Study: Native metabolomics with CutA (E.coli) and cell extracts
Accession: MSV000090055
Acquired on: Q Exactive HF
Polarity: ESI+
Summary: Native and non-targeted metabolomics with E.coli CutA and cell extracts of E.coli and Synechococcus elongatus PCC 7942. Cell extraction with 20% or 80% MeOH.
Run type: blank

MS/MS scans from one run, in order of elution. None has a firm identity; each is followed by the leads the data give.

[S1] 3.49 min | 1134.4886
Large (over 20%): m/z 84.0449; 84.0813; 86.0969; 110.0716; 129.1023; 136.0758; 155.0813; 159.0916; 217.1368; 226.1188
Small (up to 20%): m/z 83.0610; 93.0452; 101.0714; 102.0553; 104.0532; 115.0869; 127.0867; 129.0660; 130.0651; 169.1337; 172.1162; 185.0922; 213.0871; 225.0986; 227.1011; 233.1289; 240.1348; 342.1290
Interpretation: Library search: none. Formula: undetermined. Small ions: 110.0716 C5H8N3+, 101.0714 C4H9N2O+, 86.0969 C5H12N+, 84.0813 C5H10N+, 84.0449 C4H6NO+. Possible markers: 110.0716 (histidine immonium), 86.0969 (leucine or isoleucine immonium), 84.0813 (lysine or pipecolate immonium).

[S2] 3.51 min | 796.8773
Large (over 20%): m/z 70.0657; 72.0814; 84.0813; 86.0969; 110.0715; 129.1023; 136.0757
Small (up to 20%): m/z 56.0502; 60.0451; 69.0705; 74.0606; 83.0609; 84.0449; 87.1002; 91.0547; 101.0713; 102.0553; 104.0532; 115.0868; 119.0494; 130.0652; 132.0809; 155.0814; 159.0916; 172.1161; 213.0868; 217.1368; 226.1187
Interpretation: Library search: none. Formula: undetermined. Small ions: 110.0715 C5H8N3+, 86.0969 C5H12N+, 84.0813 C5H10N+, 72.0814 C4H10N+, 70.0657 C4H8N+. Possible markers: 110.0715 (histidine immonium), 86.0969 (leucine or isoleucine immonium), 84.0813 (lysine or pipecolate immonium).

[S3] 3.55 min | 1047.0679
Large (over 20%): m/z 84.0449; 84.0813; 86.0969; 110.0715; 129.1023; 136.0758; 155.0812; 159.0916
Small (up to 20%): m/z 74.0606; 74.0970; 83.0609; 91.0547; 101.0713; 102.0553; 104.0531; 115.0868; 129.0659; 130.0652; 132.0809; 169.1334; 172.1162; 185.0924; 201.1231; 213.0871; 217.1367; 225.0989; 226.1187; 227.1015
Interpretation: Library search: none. Formula: undetermined. Small ions: 110.0715 C5H8N3+, 101.0713 C4H9N2O+, 86.0969 C5H12N+, 84.0813 C5H10N+, 84.0449 C4H6NO+. Possible markers: 110.0715 (histidine immonium), 86.0969 (leucine or isoleucine immonium), 84.0813 (lysine or pipecolate immonium).

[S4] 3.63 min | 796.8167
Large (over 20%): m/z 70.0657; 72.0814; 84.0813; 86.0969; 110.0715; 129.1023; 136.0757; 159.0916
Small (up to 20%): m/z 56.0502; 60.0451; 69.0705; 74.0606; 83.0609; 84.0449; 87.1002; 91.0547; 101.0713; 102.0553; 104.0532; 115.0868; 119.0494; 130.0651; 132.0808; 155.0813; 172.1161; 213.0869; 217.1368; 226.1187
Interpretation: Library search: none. Formula: undetermined. Small ions: 110.0715 C5H8N3+, 86.0969 C5H12N+, 84.0813 C5H10N+, 72.0814 C4H10N+, 70.0657 C4H8N+. Possible markers: 110.0715 (histidine immonium), 86.0969 (leucine or isoleucine immonium), 84.0813 (lysine or pipecolate immonium).

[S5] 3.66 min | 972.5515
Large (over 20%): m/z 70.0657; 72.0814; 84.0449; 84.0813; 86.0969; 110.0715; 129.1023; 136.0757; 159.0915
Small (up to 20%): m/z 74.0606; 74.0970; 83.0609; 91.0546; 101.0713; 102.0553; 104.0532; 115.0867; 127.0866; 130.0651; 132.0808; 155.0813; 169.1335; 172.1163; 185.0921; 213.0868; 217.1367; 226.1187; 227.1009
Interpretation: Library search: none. Formula: undetermined. Small ions: 110.0715 C5H8N3+, 86.0969 C5H12N+, 84.0813 C5H10N+, 72.0814 C4H10N+, 70.0657 C4H8N+. Possible markers: 110.0715 (histidine immonium), 86.0969 (leucine or isoleucine immonium), 84.0813 (lysine or pipecolate immonium).

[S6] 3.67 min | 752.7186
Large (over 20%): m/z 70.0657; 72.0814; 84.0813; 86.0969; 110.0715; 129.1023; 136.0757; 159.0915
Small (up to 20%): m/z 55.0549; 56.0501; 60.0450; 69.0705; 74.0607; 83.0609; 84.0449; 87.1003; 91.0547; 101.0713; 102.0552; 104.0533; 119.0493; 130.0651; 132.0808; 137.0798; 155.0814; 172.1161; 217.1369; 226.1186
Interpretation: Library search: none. Formula: undetermined. Small ions: 110.0715 C5H8N3+, 86.0969 C5H12N+, 84.0813 C5H10N+, 72.0814 C4H10N+, 70.0657 C4H8N+. Possible markers: 110.0715 (histidine immonium), 86.0969 (leucine or isoleucine immonium), 84.0813 (lysine or pipecolate immonium).

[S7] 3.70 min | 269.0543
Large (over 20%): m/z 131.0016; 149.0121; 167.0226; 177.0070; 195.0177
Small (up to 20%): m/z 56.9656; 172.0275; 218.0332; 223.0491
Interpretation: Likely metal adduct ion.

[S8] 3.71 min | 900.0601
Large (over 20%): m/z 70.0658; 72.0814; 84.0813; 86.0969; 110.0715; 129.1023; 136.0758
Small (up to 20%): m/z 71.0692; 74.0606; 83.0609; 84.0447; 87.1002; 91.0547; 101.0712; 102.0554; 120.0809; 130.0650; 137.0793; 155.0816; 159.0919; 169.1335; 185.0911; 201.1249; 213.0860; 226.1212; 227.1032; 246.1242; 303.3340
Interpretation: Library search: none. Formula: undetermined. Small ions: 110.0715 C5H8N3+, 86.0969 C5H12N+, 84.0813 C5H10N+, 72.0814 C4H10N+, 70.0658 C4H8N+. Possible markers: 110.0715 (histidine immonium), 86.0969 (leucine or isoleucine immonium), 84.0813 (lysine or pipecolate immonium).
